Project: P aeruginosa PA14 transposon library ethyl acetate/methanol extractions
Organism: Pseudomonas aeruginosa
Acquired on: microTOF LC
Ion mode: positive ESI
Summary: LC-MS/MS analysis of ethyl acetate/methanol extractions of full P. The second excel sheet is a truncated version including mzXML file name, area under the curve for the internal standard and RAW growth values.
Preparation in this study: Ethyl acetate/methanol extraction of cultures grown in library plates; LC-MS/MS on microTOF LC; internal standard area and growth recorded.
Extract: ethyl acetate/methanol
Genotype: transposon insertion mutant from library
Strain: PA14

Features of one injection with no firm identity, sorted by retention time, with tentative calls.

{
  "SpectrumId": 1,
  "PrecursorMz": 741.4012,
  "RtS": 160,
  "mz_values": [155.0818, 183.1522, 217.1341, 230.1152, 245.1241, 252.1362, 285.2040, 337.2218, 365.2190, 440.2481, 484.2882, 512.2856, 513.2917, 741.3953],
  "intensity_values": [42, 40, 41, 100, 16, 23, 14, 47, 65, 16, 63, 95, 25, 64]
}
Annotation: Tentatively CCC(C)C(NC(=O)C1CCCN1C(=O)CNC(=O)C1CCCN1C(=O)C(N)Cc1ccccc1)C(=O)N1CCCC1C(=O)NC(CC(N)=O)C(=O)O or a related isomer (C36H52N8O9, [M+H]+).
Assigned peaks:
155.0818 = C7H11N2O2+
217.1341 = C13H17N2O+
741.3953 = C36H53N8O9+ precursor
Chance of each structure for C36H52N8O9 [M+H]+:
0.62 CCC(C)C(NC(=O)C1CCCN1C(=O)CNC(=O)C1CCCN1C(=O)C(N)Cc1ccccc1)C(=O)N1CCCC1C(=O)NC(CC(N)=O)C(=O)O
0.03 CC(C)CC(NC(=O)C1CCCN1C(=O)CNC(=O)C1CCCN1C(=O)C(N)Cc1ccccc1)C(=O)N1CCCC1C(=O)NC(CC(N)=O)C(=O)O (in silico)
0.35 something else

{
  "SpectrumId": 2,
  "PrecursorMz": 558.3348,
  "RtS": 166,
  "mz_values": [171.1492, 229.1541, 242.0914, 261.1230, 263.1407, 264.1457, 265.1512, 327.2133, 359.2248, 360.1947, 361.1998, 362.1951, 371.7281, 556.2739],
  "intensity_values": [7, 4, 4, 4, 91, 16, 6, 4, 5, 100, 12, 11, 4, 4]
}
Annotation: [M+H]+ of C29H43N5O6; probably CC(C)C(N)C(=O)NC(C(=O)N1CCCC1C(=O)N1CCCC1C(=O)NC(Cc1ccccc1)C(=O)O)C(C)C or a near isomer. Likely class: Polypeptides. This scan alone may not settle the call.
Assigned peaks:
171.1492 = C9H19N2O+
242.0914 = C13H12N3O2+
327.2133 = C18H31O5+
360.1947 = C19H26N3O4+
362.1951 = C20H28NO5+
Chance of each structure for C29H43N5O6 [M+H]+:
0.74 CC(C)C(N)C(=O)NC(C(=O)N1CCCC1C(=O)N1CCCC1C(=O)NC(Cc1ccccc1)C(=O)O)C(C)C
0.26 something else

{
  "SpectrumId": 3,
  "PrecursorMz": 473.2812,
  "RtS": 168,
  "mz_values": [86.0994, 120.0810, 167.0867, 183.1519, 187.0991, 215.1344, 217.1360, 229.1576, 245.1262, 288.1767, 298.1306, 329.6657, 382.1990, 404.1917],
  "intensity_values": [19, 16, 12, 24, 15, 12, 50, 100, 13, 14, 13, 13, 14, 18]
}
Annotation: Likely formula C25H36N4O5 ([M+H]+, ion C25H37N4O5+). This scan alone may not settle the call.
Assigned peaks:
120.0810 = C8H10N+
167.0867 = C13H11+
217.1360 = C13H17N2O+
229.1576 = C16H21O+
382.1990 = C23H28NO4+
Chance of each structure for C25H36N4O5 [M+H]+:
0.14 CCC(C)C(NC(=O)C1CCCN1C(=O)C(Cc1ccccc1)NC(=O)C1CCCN1)C(=O)O (in silico)
0.86 something else

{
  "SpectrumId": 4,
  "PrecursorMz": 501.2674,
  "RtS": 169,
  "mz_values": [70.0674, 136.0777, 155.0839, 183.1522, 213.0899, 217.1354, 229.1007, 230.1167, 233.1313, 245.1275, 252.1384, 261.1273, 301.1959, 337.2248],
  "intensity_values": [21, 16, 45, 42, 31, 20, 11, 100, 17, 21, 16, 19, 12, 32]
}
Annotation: Ion formula probably C21H37N6O8+. This spectrum alone may not be enough to confirm it.
Assigned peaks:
155.0839 = C12H11+
217.1354 = C13H17N2O+
230.1167 = C14H16NO2+
245.1275 = C14H17N2O2+
252.1384 = C17H18NO+
301.1959 = C12H25N6O3+

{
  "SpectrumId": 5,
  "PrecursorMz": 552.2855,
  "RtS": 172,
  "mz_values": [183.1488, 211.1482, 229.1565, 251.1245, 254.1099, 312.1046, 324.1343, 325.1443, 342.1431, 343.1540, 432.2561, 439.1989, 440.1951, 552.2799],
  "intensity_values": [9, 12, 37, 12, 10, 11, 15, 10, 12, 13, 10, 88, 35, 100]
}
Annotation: Likely formula C27H39N5O6 ([M+Na]+, ion C27H39N5NaO6+). This scan alone may not settle the call.
Assigned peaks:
312.1046 = C13H15N5NaO3+
552.2799 = C27H39N5NaO6+ precursor
Chance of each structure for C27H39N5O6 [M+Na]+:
0.04 CC(C)CC(NC(=O)C1CCCN1C(=O)C(Cc1ccccc1)NC(=O)C1CCCN1C(=O)CN)C(=O)O
0.04 CCC(C)C(NC(=O)C1CCCN1C(=O)C(Cc1ccccc1)NC(=O)C1CCCN1C(=O)CN)C(=O)O
0.04 CCC(C)C(NC(=O)C1CCCN1C(=O)C(Cc1ccccc1)NC(=O)CNC(=O)C1CCCN1)C(=O)O (in silico)
0.88 something else

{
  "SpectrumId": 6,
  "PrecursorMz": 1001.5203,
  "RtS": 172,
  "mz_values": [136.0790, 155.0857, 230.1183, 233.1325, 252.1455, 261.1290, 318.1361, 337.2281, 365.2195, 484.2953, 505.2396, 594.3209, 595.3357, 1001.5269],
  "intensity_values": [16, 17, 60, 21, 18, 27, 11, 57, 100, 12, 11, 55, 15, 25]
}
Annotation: Likely formula C50H68N10O12 ([M+H]+, ion C50H69N10O12+). This scan alone may not settle the call.
Assigned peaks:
155.0857 = C12H11+
233.1325 = C18H17+
Chance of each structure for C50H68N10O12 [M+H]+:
0.24 CCC(C)C(NC(=O)C1CCCN1C(=O)CNC(=O)C1CCCN1C(=O)C(Cc1ccccc1)NC(=O)C1CCCN1C(=O)C(N)Cc1ccc(O)cc1)C(=O)N1CCCC1C(=O)NC(CC(N)=O)C(=O)O
0.76 something else

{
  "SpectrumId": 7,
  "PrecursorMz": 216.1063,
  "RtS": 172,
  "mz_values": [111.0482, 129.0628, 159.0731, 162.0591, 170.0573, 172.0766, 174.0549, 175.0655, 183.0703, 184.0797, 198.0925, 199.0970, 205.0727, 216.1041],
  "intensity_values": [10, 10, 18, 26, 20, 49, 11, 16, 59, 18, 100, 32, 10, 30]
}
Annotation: Reads as calcium adduct ion (CaC12H18N+). This scan alone may not settle the call.

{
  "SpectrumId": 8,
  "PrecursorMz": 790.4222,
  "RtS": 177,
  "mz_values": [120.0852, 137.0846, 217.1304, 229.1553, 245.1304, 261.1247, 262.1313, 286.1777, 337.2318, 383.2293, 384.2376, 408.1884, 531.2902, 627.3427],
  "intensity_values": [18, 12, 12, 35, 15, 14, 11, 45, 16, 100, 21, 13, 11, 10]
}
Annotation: Likely formula C41H55N7O9 ([M+H]+, ion C41H56N7O9+). This scan alone may not settle the call.
Assigned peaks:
217.1304 = C8H17N4O3+
229.1553 = C11H21N2O3+
Chance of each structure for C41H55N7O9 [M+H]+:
0.44 CCC(C)C(NC(=O)C1CCCN1C(=O)CNC(=O)C1CCCN1C(=O)C(Cc1ccccc1)NC(=O)C1CCCN1C(=O)C(N)Cc1ccc(O)cc1)C(=O)O
0.56 something else
